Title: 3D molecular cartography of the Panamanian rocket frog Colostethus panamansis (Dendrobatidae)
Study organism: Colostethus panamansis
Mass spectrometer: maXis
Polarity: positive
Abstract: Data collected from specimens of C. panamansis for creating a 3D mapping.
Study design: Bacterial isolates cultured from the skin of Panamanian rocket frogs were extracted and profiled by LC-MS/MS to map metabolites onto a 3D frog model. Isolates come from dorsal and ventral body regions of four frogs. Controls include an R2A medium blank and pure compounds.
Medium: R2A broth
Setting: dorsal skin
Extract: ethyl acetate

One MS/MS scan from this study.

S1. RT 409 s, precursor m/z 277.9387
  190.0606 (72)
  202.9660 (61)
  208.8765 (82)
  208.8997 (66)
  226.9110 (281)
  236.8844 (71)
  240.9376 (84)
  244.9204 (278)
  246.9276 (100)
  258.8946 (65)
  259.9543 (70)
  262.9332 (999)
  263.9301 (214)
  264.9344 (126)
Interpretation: Reads as inorganic or metal-containing ion. This scan alone may not settle the call.
